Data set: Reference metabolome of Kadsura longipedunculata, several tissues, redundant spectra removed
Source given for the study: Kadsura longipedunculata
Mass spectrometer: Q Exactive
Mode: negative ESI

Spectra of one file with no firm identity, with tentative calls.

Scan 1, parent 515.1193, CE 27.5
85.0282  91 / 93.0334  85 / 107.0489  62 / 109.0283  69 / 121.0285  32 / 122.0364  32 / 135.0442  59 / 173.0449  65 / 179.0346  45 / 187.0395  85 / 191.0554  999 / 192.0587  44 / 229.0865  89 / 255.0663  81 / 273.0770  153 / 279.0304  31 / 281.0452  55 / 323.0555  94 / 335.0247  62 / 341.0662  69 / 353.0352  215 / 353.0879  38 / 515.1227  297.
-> Tentatively Cynarin, O=C(C=Cc1ccc(O)c(O)c1)OC1CC(OC(=O)C=Cc2ccc(O)c(O)c2)(C(=O)O)CC(O)C1O or a related isomer (C25H24O12, [M-H]-). Estimated probability 0.69.
Peaks: m/z 135.0442 C8H7O2-; m/z 173.0449 C7H9O5-; m/z 179.0346 C9H7O4-; m/z 187.0395 C11H7O3-; m/z 191.0554 C7H11O6-; m/z 229.0865 C14H13O3-; m/z 255.0663 C15H11O4-; m/z 273.0770 C15H13O5-; m/z 281.0452 C16H9O5-; m/z 323.0555 C18H11O6-; m/z 335.0247 C11H11O12-; m/z 341.0662 C18H13O7-; m/z 515.1227 precursor

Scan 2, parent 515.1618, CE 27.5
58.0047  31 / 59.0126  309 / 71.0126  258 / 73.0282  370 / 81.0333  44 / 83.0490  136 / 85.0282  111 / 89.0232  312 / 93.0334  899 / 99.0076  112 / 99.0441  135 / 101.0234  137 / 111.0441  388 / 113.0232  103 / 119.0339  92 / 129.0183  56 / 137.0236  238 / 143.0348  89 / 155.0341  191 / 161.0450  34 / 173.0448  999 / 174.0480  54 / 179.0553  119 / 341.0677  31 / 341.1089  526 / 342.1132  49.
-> Candidate ion formulas, none certain: C20H27N4O12- (score 0.09, explains 100%).

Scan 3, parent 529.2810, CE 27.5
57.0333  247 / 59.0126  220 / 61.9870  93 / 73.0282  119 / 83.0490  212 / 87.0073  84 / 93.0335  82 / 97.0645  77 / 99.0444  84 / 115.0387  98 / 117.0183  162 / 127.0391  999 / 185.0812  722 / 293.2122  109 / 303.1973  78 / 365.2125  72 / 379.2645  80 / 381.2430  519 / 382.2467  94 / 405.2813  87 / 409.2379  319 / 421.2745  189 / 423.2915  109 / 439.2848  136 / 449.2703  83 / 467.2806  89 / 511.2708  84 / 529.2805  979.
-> Tentative composition C30H41O8-. Estimated probability 0.86.
Peaks: m/z 99.0444 C5H7O2-; m/z 185.0812 C9H13O4-; m/z 293.2122 C18H29O3-; m/z 303.1973 C19H27O3-; m/z 365.2125 C24H29O3-; m/z 379.2645 C26H35O2-; m/z 381.2430 C25H33O3-; m/z 405.2813 C28H37O2-; m/z 409.2379 C26H33O4-; m/z 421.2745 C28H37O3-; m/z 423.2915 C28H39O3-; m/z 439.2848 C28H39O4- loss of C2H2O4; m/z 449.2703 C29H37O4- loss of CH4O4; m/z 467.2806 C29H39O5- loss of CH2O3; m/z 511.2708 C30H39O7- loss of H2O; m/z 529.2805 precursor

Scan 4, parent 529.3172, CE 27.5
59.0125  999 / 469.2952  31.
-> The ion is C31H45O7-.

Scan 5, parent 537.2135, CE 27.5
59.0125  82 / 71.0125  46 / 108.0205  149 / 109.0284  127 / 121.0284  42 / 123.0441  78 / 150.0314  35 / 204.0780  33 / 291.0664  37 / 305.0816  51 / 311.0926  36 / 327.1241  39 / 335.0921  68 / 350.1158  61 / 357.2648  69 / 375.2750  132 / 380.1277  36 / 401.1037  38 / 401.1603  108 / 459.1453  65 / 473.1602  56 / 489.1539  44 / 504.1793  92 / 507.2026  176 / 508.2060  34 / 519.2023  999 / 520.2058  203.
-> Tentatively Spathulatol, COc1cc(C2Oc3c(OC)cc4c(c3C2CO)C(c2ccc(O)c(OC)c2)C(CO)C(CO)C4)ccc1O or a related isomer (C30H34O9, [M-H]-). Estimated probability 0.50.
Peaks: m/z 305.0816 C19H13O4-; m/z 335.0921 C20H15O5-; m/z 401.1603 C22H25O7-; m/z 459.1453 C27H23O7- loss of C3H10O2; m/z 473.1602 C28H25O7- loss of C2H8O2; m/z 489.1539 C28H25O8- loss of C2H8O; m/z 507.2026 C29H31O8- loss of CH2O; m/z 519.2023 C30H31O8- loss of H2O
Structure candidates for C30H34O9 [M-H]-, most likely first: Spathulatol, COc1cc(C2Oc3c(OC)cc4c(c3C2CO)C(c2ccc(O)c(OC)c2)C(CO)C(CO)C4)ccc1O 0.32; COc1cc(O)cc(C2c3c(cc(OC)c4c3C(CO)C(c3ccc(O)c(OC)c3)O4)CC(CO)C2CO)c1 0.04; none of these 0.64

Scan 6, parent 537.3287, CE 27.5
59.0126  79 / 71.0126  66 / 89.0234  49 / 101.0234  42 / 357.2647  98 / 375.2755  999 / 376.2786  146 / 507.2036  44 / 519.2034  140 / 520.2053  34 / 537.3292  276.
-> Tentative composition C26H49O11-. Estimated probability 0.51.
Peaks: m/z 357.2647 C20H37O5-; m/z 375.2755 C20H39O6-; m/z 537.3292 precursor

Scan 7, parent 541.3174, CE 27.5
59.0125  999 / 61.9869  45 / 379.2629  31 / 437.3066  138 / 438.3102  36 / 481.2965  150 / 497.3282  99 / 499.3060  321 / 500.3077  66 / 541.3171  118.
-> Mass differences fit C2H2O to 499.3060, C2H4O2 to 481.2965.

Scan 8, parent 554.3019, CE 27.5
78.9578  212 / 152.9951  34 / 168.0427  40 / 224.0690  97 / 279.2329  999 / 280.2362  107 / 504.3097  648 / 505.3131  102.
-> Likely the lipid LPC 18:2 (C26H50NO7P, [M+Cl]-).

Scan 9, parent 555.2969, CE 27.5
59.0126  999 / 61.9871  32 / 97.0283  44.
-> Candidate ion formulas, none certain: C33H39N4O4- (score 0.15, explains 85%).

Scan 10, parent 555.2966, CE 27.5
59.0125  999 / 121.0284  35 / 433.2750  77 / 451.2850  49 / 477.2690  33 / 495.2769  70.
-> Candidate ion formulas, none certain: C33H39N4O4- (score 0.16, explains 86%).

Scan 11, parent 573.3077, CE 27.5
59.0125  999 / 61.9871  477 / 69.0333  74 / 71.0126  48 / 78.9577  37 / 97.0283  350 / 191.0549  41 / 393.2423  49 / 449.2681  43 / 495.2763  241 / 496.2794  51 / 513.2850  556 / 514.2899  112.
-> Tentative composition C32H45O9-.

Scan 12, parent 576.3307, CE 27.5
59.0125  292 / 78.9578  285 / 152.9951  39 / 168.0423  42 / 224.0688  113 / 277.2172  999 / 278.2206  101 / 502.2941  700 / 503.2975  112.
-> Likely formula C26H48NO7P ([M+CH3COO]-, ion C28H51NO9P-). Likely class: Glycerophospholipids. Estimated probability 0.85.
Peaks: m/z 168.0423 C4H11NO4P-; m/z 224.0688 C7H15NO5P-; m/z 277.2172 C18H29O2-; m/z 502.2941 C25H45NO7P- loss of C3H6O2

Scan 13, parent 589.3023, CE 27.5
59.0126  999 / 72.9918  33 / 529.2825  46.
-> Candidate ion formulas, none certain: C33H41N4O6- (score 0.14, explains 68%).

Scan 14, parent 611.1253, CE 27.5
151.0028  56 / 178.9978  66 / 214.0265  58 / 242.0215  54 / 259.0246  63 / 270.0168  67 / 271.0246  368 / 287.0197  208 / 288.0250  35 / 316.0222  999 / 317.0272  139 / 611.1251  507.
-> Tentatively O=c1c(OC2OCC(O)C(O)C2OC2OC(CO)C(O)C(O)C2O)c(-c2cc(O)c(O)c(O)c2)oc2cc(O)cc(O)c12 or a related isomer (C26H28O17, [M-H]-). Likely class: Flavonoids. Estimated probability 0.52.
Peaks: m/z 259.0246 C13H7O6-; m/z 316.0222 C15H8O8-•; m/z 611.1251 precursor

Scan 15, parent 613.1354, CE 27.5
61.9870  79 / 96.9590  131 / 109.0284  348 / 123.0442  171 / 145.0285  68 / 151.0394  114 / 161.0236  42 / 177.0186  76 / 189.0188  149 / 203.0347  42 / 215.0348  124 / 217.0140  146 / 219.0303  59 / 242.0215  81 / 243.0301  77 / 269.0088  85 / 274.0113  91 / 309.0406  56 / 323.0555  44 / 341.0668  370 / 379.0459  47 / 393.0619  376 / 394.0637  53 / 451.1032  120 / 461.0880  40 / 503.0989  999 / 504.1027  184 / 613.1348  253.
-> Tentative composition C33H25O12-. Estimated probability 0.89.
Peaks: m/z 123.0442 C7H7O2-; m/z 145.0285 C9H5O2-; m/z 151.0394 C8H7O3-; m/z 161.0236 C9H5O3-; m/z 177.0186 C9H5O4-; m/z 203.0347 C11H7O4-; m/z 215.0348 C12H7O4-; m/z 219.0303 C11H7O5-; m/z 243.0301 C13H7O5-; m/z 309.0406 C17H9O6-; m/z 323.0555 C18H11O6-; m/z 341.0668 C18H13O7-; m/z 379.0459 C20H11O8-; m/z 393.0619 C21H13O8-; m/z 451.1032 C24H19O9-; m/z 461.0880 C25H17O9-; m/z 503.0989 C27H19O10-; m/z 613.1348 precursor

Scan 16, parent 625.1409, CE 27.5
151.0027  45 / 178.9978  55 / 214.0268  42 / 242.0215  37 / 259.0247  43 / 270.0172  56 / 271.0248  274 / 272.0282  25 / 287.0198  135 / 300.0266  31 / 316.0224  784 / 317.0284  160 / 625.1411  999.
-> Tentatively myricetin 3-O-[beta-glucosyl-(1->2)-rhamnoside], CC1OC(Oc2c(-c3cc(O)c(O)c(O)c3)oc3cc(O)cc(O)c3c2=O)C(OC2OC(CO)C(O)C(O)C2O)C(O)C1O or a related isomer (C27H30O17, [M-H]-). Likely class: Flavonoids. Estimated probability 0.53.
Peaks: m/z 259.0247 C13H7O6-; m/z 316.0224 C15H8O8-•; m/z 625.1411 precursor
Structure candidates for C27H30O17 [M-H]-, most likely first: myricetin 3-O-[beta-glucosyl-(1->2)-rhamnoside], CC1OC(Oc2c(-c3cc(O)c(O)c(O)c3)oc3cc(O)cc(O)c3c2=O)C(OC2OC(CO)C(O)C(O)C2O)C(O)C1O 0.23; myricetin-3-rutinoside, CC1OC(OCC2OC(Oc3c(-c4cc(O)c(O)c(O)c4)oc4cc(O)cc(O)c4c3=O)C(O)C(O)C2O)C(O)C(O)C1O 0.13; CC1OC(Oc2c(-c3cc(O)c(O)c(O)c3)oc3cc(O)cc(O)c3c2=O)C(O)C(OC2OC(CO)C(O)C(O)C2O)C1O 0.05; none of these 0.59

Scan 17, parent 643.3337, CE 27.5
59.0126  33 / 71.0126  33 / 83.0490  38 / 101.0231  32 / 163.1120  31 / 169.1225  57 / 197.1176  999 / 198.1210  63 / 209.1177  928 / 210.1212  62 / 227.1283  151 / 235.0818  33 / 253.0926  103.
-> Likely formula C32H52O13 ([M-H]-, ion C32H51O13-). Estimated probability 0.72.
Peaks: m/z 169.1225 C10H17O2-; m/z 197.1176 C11H17O3-; m/z 209.1177 C12H17O3-; m/z 227.1283 C12H19O4-; m/z 253.0926 C9H17O8-

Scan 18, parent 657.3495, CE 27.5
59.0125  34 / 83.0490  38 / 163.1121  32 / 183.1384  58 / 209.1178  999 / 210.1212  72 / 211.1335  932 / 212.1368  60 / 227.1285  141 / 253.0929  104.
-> Likely formula C33H54O13 ([M-H]-, ion C33H53O13-). Estimated probability 0.73.
Peaks: m/z 183.1384 C11H19O2-; m/z 209.1178 C12H17O3-; m/z 211.1335 C12H19O3-; m/z 227.1285 C12H19O4-; m/z 253.0929 C9H17O8-

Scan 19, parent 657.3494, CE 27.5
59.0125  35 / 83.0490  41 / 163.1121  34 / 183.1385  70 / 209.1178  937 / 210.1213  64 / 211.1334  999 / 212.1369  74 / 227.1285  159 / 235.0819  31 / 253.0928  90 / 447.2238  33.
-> Likely formula C33H54O13 ([M-H]-, ion C33H53O13-). Estimated probability 0.73.
Peaks: m/z 183.1385 C11H19O2-; m/z 209.1178 C12H17O3-; m/z 211.1334 C12H19O3-; m/z 227.1285 C12H19O4-; m/z 253.0928 C9H17O8-
